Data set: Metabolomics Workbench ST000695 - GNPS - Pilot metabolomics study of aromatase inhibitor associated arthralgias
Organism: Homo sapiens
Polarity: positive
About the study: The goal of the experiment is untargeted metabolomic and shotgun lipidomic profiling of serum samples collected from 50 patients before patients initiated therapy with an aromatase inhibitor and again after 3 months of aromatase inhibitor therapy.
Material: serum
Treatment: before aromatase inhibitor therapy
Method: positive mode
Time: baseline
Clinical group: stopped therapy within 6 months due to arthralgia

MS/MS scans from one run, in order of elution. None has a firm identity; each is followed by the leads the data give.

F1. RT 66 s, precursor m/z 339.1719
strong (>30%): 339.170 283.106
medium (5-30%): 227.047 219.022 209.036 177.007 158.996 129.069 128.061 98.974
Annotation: Ion formula probably C20H23N2O3+. Confidence 0.63.
Fragment ions: 129.069 = C10H9+ | 283.106 = C16H15N2O3+ (loss of C4H8) | 339.170 = precursor

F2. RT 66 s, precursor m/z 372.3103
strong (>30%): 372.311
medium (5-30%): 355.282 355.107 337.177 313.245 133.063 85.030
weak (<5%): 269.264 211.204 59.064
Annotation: Ion formula probably C21H42NO4+. A better scan would help confirm this.

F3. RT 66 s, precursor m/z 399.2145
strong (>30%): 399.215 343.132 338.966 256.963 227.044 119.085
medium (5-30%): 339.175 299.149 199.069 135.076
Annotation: Ion formula probably C24H31O5+.

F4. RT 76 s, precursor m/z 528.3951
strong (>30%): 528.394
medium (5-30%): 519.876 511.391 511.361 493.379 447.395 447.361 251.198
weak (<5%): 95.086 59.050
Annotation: Small ions: 95.086 C7H11+, 59.050 C3H7O+.

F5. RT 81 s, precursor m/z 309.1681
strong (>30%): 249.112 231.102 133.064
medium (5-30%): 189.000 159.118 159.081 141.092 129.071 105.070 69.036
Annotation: Ion formula probably C17H25O5+. Confidence 0.74.
Fragment ions: 105.070 = C8H9+ | 129.071 = C10H9+ | 133.064 = C9H9O+ | 141.092 = C8H13O2+ | 159.081 = C11H11O+ | 231.102 = C14H15O3+ (loss of C3H10O2) | 249.112 = C14H17O4+ (loss of C3H8O)

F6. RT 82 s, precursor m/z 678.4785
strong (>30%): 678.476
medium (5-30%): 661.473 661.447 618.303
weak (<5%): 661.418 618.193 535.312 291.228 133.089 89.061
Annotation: Ion formula C35H68NO11+; adduct and structure open.

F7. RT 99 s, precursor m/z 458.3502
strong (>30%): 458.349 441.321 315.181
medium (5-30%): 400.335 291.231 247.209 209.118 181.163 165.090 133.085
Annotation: Not annotated.

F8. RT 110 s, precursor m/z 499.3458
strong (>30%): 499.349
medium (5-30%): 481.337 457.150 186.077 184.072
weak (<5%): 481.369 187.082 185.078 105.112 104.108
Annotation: Neutral losses: H2O to 481.337. Small ions: 104.108 C5H14NO+. Commonly read as 104.108 (choline), though other structures fit.

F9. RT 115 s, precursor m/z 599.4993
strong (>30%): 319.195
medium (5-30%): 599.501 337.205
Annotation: Ion formula probably C34H67N2O6+. This ion alone may not settle the call.

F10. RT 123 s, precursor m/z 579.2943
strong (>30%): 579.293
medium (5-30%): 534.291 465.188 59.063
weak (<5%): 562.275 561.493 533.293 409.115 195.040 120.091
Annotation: Neutral losses: CH2O2 to 533.293.

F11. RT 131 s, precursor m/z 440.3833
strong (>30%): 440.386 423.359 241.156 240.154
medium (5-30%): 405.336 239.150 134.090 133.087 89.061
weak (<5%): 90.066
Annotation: Neutral losses: NH3 to 423.359. Small ions: 133.087 C6H13O3+. Commonly read as 133.087 (polyethylene glycol unit), though other structures fit.

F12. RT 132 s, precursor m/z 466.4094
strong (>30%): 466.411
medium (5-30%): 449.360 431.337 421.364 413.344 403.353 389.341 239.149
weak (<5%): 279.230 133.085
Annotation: Ion formula probably C25H56NO6+. This spectrum alone may not be enough to confirm it.

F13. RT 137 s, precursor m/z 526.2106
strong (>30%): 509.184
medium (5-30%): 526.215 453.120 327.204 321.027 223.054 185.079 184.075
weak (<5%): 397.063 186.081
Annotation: Neutral losses: NH3 to 509.184.

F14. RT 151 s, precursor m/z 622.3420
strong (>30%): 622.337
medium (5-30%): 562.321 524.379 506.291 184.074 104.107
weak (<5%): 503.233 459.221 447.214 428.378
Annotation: Neutral losses: C2H4O2 to 562.321. Small ions: 104.107 C5H14NO+. Commonly read as 104.107 (choline), though other structures fit.

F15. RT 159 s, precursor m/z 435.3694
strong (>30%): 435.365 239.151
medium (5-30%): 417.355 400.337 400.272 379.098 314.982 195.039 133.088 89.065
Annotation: Candidate ion formulas, none certain: C25H47N4O2+ (37% of fragment height).
